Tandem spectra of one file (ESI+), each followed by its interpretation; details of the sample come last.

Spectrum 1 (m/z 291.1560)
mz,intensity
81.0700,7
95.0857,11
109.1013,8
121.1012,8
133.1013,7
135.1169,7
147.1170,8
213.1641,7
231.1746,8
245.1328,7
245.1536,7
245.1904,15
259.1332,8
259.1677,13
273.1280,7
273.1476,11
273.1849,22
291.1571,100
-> Ion formula probably C15H24NaO4+. Another ion of the same compound would help confirm this. It comes off at 18.0 min.
Fragment ions: 81.0700 = C6H9+; 95.0857 = C7H11+; 109.1013 = C8H13+; 121.1012 = C9H13+; 133.1013 = C10H13+; 135.1169 = C10H15+; 147.1170 = C11H15+; 291.1571 = precursor

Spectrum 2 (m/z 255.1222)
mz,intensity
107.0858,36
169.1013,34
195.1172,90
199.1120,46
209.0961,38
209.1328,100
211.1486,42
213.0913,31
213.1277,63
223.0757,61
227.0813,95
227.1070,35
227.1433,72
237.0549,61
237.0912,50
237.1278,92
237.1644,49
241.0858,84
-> Ion formula probably C13H19O5+. A better scan would help confirm this. It comes off at 16.5 min.

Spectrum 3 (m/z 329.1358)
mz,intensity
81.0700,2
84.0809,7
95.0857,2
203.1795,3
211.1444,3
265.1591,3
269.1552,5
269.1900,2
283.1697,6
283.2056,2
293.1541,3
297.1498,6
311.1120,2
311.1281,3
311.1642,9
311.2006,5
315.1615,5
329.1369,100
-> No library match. Formula: undetermined. By mass alone: 95.0857 C7H11+, 84.0809 C5H10N+, 81.0700 C6H9+. Commonly read as 84.0809 (lysine or pipecolate immonium), though other structures fit. It comes off at 17.1 min.

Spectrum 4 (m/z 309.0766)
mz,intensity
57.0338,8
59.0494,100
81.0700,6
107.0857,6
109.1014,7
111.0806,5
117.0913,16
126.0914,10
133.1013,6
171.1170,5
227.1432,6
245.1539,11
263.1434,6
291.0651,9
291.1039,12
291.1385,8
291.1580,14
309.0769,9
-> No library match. Tentative formulas, best first: C18H13O5+ (52% of fragment height). If C18H13O5+: main product ions: 291.0651 C18H11O4+, 57.0338 C3H5O+. It comes off at 15.0 min.

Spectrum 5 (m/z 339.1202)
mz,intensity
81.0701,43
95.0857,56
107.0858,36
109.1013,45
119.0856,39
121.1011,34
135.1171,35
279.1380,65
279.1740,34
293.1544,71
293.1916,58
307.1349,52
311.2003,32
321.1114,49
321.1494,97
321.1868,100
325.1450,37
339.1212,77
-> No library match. Formula: undetermined. Mass differences fit H2O to 321.1114. By mass alone: 135.1171 C10H15+, 121.1011 C9H13+, 119.0856 C9H11+, 109.1013 C8H13+, 107.0858 C8H11+, 95.0857 C7H11+, 81.0701 C6H9+. It comes off at 17.2 min.

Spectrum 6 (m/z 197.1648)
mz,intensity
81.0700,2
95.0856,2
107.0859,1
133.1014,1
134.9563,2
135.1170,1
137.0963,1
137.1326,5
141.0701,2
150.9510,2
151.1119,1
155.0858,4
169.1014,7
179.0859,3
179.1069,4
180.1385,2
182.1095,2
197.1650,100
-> Ion formula probably C11H21N2O+. It comes off at 16.4 min.

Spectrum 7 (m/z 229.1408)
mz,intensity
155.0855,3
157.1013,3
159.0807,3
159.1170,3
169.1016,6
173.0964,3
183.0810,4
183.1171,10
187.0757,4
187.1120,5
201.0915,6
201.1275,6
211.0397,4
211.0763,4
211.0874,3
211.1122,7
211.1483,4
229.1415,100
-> Ion formula C10H22NaO4+; adduct and structure open. Another ion of the same compound would help confirm this. It comes off at 14.7 min.

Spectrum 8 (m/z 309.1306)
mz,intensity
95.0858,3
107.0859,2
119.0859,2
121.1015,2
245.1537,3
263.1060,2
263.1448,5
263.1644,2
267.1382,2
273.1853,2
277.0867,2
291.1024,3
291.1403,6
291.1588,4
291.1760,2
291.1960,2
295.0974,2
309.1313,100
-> Reads as metal adduct ion. It comes off at 16.5 min.

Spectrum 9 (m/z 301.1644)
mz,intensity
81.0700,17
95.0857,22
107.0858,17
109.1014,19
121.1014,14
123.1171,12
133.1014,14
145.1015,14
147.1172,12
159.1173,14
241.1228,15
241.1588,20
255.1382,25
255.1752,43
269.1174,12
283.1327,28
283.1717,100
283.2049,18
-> Ion formula probably C15H25O6+. This spectrum alone may not be enough to confirm it. It comes off at 17.4 min.

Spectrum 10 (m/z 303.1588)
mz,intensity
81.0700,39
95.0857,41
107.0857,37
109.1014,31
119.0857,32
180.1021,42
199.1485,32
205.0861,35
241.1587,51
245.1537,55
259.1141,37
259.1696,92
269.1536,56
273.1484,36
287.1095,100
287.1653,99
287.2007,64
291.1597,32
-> Ion formula probably C18H23O4+. It comes off at 16.7 min.
Fragment ions: 81.0700 = C6H9+; 95.0857 = C7H11+; 107.0857 = C8H11+; 109.1014 = C8H13+; 119.0857 = C9H11+; 199.1485 = C15H19+; 205.0861 = C12H13O3+; 241.1587 = C17H21O+; 245.1537 = C16H21O2+; 259.1696 = C17H23O2+; 273.1484 = C17H21O3+

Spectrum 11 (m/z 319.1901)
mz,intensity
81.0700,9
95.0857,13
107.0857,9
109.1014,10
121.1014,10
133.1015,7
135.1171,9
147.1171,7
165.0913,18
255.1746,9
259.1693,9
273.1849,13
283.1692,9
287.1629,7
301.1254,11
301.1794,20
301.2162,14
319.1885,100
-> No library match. Formula: undetermined. Mass differences fit H2O to 301.1794, 2 H2O to 283.1692, CH2O2 to 273.1849, C2H4O2 to 259.1693. By mass alone: 147.1171 C11H15+, 135.1171 C10H15+, 133.1015 C10H13+, 121.1014 C9H13+, 109.1014 C8H13+, 107.0857 C8H11+, 95.0857 C7H11+, 81.0700 C6H9+. It comes off at 18.0 min.

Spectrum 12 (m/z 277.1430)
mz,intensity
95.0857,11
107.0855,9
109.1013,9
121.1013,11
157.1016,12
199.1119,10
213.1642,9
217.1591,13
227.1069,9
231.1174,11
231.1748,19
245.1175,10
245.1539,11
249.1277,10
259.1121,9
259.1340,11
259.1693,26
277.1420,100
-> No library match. Formula: undetermined. Mass differences fit H2O to 259.1340, CH4O to 245.1175. By mass alone: 157.1016 C12H13+, 121.1013 C9H13+, 109.1013 C8H13+, 107.0855 C8H11+, 95.0857 C7H11+. It comes off at 17.6 min.

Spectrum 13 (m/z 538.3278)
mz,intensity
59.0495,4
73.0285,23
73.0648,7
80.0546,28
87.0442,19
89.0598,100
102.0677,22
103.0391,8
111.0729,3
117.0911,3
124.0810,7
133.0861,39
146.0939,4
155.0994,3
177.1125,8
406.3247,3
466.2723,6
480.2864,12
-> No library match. Formula: undetermined. By mass alone: 133.0861 C6H13O3+, 103.0391 C4H7O3+, 89.0598 C4H9O2+, 87.0442 C4H7O2+, 73.0648 C4H9O+, 73.0285 C3H5O2+. Commonly read as 133.0861 (polyethylene glycol unit), 89.0598 (polyethylene glycol unit), though other structures fit. It comes off at 14.5 min.

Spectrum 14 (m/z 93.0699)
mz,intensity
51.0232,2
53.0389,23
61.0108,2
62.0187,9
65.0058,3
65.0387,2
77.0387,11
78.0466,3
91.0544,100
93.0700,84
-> Ion formula C7H9+; adduct and structure open. It comes off at 17.5 min.

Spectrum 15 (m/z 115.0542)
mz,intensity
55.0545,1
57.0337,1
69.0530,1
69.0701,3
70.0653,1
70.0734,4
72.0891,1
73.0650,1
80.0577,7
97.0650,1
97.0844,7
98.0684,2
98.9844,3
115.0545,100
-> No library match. Formula: undetermined. It comes off at 17.2 min.

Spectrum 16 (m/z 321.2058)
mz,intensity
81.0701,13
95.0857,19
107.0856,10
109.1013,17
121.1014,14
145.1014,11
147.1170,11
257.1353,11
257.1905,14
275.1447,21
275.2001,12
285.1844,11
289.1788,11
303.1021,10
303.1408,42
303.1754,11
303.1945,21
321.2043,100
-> Ion formula C19H29O4+; adduct and structure open. It comes off at 17.9 min.
Fragment ions: 81.0701 = C6H9+; 95.0857 = C7H11+; 107.0856 = C8H11+; 109.1013 = C8H13+; 121.1014 = C9H13+; 145.1014 = C11H13+; 147.1170 = C11H15+; 257.1905 = C18H25O+; 275.2001 = C18H27O2+; 285.1844 = C19H25O2+; 321.2043 = precursor

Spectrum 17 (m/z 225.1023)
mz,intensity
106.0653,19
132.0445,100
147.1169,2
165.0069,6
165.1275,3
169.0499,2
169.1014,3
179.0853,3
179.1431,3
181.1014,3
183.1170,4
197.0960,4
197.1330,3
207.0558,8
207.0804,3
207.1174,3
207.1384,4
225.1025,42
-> Ion formula probably C14H13N2O+. This spectrum alone may not be enough to confirm it. It comes off at 15.8 min.
Fragment ions: 106.0653 = C7H8N+; 132.0445 = C8H6NO+; 225.1025 = precursor

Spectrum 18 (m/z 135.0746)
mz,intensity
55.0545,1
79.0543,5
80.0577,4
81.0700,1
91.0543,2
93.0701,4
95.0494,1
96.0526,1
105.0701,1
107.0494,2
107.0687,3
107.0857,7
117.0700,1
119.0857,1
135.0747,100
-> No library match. Formula: undetermined. It comes off at 15.7 min.

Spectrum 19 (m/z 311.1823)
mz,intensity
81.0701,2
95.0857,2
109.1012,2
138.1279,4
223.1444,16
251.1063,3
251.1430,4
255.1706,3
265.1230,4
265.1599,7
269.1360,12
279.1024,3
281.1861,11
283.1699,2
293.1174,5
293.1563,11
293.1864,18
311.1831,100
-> Ion formula probably C15H28NaO5+. Another ion of the same compound would help confirm this. It comes off at 16.5 min.

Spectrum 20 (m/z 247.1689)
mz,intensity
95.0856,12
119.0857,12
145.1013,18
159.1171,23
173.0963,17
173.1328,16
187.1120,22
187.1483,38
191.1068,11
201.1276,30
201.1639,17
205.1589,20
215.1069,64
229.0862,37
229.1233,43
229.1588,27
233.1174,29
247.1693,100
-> Ion formula C16H23O2+; adduct and structure open. It comes off at 16.1 min.
Fragment ions: 95.0856 = C7H11+; 119.0857 = C9H11+; 145.1013 = C11H13+; 159.1171 = C12H15+; 173.0963 = C12H13O+; 173.1328 = C13H17+; 187.1120 = C13H15O+; 187.1483 = C14H19+; 191.1068 = C12H15O2+; 201.1276 = C14H17O+; 201.1639 = C15H21+; 205.1589 = C14H21O+; 229.1588 = C16H21O+; 247.1693 = precursor
Possible structures (probability): C=C1CCCC2(C)CC3OC(=O)C4(CC4)C3CC12 as [M+H]+ (7%); Libertalide D, CC1(O)CCC2C(C=CC3(C)OC(=O)CCC23C)C1 as [M+H-H2O]+ (4%); none of these (89%)

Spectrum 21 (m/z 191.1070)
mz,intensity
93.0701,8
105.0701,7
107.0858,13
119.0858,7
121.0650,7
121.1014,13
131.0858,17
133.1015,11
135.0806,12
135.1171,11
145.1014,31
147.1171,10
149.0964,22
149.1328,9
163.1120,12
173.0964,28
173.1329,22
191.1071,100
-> Ion C12H15O2+, likely [M+H]+ of C12H14O2; structure open. It comes off at 16.4 min.
Fragment ions: 93.0701 = C7H9+; 105.0701 = C8H9+; 107.0858 = C8H11+; 119.0858 = C9H11+; 121.0650 = C8H9O+; 121.1014 = C9H13+; 131.0858 = C10H11+; 133.1015 = C10H13+; 135.0806 = C9H11O+; 135.1171 = C10H15+; 145.1014 = C11H13+; 147.1171 = C11H15+; 149.0964 = C10H13O+; 163.1120 = C11H15O+; 173.0964 = C12H13O+; 191.1071 = precursor
Possible structures for C12H14O2 [M+H]+ (probability): Ligustilide, CCCC=C1OC(=O)C2=C1CCC=C2 (36%); none of these (64%)

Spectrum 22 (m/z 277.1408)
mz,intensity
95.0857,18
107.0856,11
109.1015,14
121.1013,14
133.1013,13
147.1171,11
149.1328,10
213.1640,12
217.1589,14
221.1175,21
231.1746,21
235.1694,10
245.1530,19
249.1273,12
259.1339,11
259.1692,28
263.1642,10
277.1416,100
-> Ion formula C14H22NaO4+; adduct and structure open. Another ion of the same compound would help confirm this. It comes off at 18.1 min.
Fragment ions: 95.0857 = C7H11+; 107.0856 = C8H11+; 109.1015 = C8H13+; 121.1013 = C9H13+; 133.1013 = C10H13+; 147.1171 = C11H15+; 149.1328 = C11H17+; 221.1175 = C13H17O3+; 277.1416 = precursor

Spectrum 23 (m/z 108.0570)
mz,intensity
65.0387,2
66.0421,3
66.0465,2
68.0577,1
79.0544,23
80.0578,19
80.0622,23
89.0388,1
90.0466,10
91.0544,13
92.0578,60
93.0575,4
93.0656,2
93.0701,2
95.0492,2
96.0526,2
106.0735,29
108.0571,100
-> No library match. Formula: undetermined. Mass differences fit H2O to 90.0466, CO to 80.0622. By mass alone: 91.0544 C7H7+, 79.0544 C6H7+. Commonly read as 91.0544 (benzyl or tropylium), though other structures fit. It comes off at 17.3 min.

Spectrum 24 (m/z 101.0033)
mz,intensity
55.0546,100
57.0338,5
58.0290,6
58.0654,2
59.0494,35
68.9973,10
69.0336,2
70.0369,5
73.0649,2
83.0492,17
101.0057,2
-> Ion formula C2H6NaOS+; adduct and structure open. Another ion of the same compound would help confirm this. It comes off at 15.6 min.

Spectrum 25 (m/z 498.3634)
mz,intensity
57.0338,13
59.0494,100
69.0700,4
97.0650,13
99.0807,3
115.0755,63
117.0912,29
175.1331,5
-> Ion C24H52NO9+, likely [M+NH4]+ of C24H48O9; structure open. Class: Organooxygen compounds. It comes off at 17.2 min.
Fragment ions: 57.0338 = C3H5O+; 59.0494 = C3H7O+; 97.0650 = C6H9O+; 115.0755 = C6H11O2+; 117.0912 = C6H13O2+; 175.1331 = C9H19O3+

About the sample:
Mass spectrometer: Q Exactive HF
Study design: Surface water samples from Luxembourgish rivers were collected roughly every four weeks and concentrated by solid-phase extraction. Extracts were screened for pharmaceuticals and their transformation products by non-target LC-HRMS. The design allows comparison of sampling year and month.
Method: LC-HRMS Q Exactive HF, positive mode
Material: river surface water
Extract: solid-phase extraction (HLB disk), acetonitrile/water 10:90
Setting: river, Luxembourg monitoring
Project: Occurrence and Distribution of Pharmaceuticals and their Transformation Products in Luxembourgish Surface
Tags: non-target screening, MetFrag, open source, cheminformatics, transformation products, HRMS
